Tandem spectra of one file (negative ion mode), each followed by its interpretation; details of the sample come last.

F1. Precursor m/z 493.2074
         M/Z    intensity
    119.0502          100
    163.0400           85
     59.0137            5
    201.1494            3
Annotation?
Fragments: 163.0400 C9H7O3-, 119.0502 C8H7O-. Likely formula C25H34O10 ([M-H]-, ion C25H33O10-). Collision energy 27.5.

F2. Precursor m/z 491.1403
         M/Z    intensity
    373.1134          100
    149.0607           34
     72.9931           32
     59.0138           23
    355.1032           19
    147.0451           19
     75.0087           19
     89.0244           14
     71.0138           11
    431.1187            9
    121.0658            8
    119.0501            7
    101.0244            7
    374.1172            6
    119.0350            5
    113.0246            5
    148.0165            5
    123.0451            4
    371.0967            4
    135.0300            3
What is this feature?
Tentative composition C20H27O14-. Collision energy 27.5.

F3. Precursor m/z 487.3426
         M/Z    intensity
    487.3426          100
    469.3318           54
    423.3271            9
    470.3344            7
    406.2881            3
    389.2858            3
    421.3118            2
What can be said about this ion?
Precursor loses H2O to 469.3318, CH2O2 + H2O to 423.3271. Peaks explained: 423.3271 C29H43O2-, 389.2858 C28H37O-. Composition C30H47O5-; not identified further. Collision energy 27.5.

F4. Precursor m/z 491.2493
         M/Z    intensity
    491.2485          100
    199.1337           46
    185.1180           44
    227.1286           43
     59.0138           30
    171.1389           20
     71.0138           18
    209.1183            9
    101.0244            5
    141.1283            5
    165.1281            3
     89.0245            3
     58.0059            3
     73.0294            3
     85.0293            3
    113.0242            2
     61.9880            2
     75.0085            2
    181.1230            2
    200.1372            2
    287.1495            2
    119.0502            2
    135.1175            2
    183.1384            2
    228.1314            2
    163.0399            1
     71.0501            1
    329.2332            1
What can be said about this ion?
Fragment formulas: 199.1337 C11H19O3-, 185.1180 C10H17O3-. Likely formula C23H40O11 ([M-H]-, ion C23H39O11-). Collision energy 27.5.

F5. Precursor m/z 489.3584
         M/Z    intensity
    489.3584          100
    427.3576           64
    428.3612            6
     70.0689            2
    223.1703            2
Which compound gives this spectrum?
Composition C30H49O5-; not identified further. Collision energy 27.5.

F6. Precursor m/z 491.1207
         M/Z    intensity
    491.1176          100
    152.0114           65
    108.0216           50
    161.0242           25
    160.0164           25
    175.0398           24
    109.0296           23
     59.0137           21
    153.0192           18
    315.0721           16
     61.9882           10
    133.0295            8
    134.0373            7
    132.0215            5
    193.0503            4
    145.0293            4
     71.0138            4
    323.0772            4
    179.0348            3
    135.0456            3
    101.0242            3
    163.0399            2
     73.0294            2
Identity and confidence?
Small ions: 109.0296 C6H5O2-, 71.0138 C3H3O2-, 59.0137 C2H3O2-. No formula scored well. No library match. Collision energy 27.5.

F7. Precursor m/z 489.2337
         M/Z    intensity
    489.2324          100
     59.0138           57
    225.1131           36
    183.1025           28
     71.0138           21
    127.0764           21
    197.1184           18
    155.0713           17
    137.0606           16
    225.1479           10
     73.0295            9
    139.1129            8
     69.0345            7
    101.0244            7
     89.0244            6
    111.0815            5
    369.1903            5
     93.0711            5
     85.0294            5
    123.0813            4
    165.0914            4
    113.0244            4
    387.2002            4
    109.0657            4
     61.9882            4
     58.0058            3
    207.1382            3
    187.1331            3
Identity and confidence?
Fragment formulas: 225.1131 C12H17O4-, 59.0138 C2H3O2-. Likely formula C23H38O11 ([M-H]-, ion C23H37O11-). Collision energy 27.5.

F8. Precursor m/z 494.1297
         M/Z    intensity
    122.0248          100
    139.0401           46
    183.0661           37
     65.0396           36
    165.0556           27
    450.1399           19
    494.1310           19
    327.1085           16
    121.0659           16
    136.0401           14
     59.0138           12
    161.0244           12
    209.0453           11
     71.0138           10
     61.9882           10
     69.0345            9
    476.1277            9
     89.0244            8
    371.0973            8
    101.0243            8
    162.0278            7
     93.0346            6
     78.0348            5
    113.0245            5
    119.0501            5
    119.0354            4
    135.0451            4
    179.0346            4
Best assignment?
Precursor loses CO2 to 450.1399. Small ions: 139.0401 C7H7O3-, 121.0659 C8H9O-, 65.0396 C5H5-. No formula scored well. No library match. Collision energy 27.5.

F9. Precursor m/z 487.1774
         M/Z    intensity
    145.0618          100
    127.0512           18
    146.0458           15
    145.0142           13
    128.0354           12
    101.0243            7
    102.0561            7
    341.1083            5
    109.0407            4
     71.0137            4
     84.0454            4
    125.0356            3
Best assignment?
Small ions: 145.0618 C5H9N2O3-, 128.0354 C5H6NO3-, 127.0512 C5H7N2O2-. No formula scored well. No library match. Collision energy 27.5.

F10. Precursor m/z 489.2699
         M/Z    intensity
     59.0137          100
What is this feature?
Likely formula C24H42O10 ([M-H]-, ion C24H41O10-). Collision energy 27.5.

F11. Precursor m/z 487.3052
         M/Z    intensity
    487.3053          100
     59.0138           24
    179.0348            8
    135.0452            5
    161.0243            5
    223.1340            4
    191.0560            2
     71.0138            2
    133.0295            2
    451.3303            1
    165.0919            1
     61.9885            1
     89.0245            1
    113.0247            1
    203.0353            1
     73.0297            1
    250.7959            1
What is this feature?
Small ions: 71.0138 C3H3O2-, 59.0138 C2H3O2-. Tentative formulas, best first: C29H43O6-, score 0.36. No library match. Collision energy 27.5.

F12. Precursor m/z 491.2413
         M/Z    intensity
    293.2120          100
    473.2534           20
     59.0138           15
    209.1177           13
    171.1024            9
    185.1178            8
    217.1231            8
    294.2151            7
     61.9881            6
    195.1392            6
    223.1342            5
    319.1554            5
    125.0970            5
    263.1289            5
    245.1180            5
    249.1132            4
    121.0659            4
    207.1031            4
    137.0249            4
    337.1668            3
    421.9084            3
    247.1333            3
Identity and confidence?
Small ions: 125.0970 C8H13O-, 59.0138 C2H3O2-. No formula scored well. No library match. Collision energy 27.5.

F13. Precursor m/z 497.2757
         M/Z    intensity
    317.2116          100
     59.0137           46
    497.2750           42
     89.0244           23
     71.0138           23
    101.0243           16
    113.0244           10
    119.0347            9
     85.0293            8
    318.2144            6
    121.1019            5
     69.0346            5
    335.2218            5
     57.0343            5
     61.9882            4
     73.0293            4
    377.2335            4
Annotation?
Assigned ions: 101.0243 C4H5O3-, 89.0244 C3H5O3-, 71.0138 C3H3O2-, 59.0137 C2H3O2-. Likely formula C26H42O9 ([M-H]-, ion C26H41O9-). Collision energy 27.5.

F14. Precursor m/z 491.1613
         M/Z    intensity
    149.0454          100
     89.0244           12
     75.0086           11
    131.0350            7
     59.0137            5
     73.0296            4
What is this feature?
Small ions: 89.0244 C3H5O3-, 75.0086 C2H3O3-. Tentative formulas, best first: C30H23N2O5-, score 0.28. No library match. Collision energy 27.5.

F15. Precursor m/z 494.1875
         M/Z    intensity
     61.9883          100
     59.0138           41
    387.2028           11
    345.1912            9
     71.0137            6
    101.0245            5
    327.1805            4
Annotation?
Small ions: 71.0137 C3H3O2-, 59.0138 C2H3O2-. No formula scored well. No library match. Collision energy 27.5.

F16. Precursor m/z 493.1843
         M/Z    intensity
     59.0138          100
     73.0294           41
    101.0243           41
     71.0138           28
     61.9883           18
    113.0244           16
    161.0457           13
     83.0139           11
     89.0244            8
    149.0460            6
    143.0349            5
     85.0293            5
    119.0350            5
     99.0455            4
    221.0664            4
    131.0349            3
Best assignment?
Assigned ions: 101.0243 C4H5O3-, 73.0294 C3H5O2-, 71.0138 C3H3O2-, 59.0138 C2H3O2-. Tentative composition C22H34ClO10-. Collision energy 27.5.

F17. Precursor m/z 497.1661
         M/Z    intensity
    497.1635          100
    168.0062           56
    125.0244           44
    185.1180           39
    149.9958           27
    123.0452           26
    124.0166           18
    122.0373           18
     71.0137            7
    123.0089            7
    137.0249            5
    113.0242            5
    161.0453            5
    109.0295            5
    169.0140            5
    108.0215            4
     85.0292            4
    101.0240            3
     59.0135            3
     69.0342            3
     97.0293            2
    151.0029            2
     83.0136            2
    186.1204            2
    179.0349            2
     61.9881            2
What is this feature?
Small ions: 125.0244 C6H5O3-, 123.0452 C7H7O2-, 71.0137 C3H3O2-. No formula scored well. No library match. Collision energy 27.5.

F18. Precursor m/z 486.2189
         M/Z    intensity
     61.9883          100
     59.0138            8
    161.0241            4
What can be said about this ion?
Tentative formulas, best first: C19H36NO13-, score 0.89. Under C19H36NO13-: peaks explained: 161.0241 C9H5O3-, 59.0138 C2H3O2-. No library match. Collision energy 27.5.

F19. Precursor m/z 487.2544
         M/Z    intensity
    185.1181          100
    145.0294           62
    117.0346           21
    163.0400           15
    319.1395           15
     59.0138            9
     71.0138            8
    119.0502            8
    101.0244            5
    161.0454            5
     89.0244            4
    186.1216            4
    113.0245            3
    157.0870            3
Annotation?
Fragments: 185.1181 C10H17O3-, 145.0294 C9H5O2-. Tentative composition C24H39O10-. Collision energy 27.5.

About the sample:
Source given for the study: Forsythia viridissima
Acquired on: Q Exactive
Title: Reference metabolome of Forsythia viridissima, several tissues, redundant spectra removed
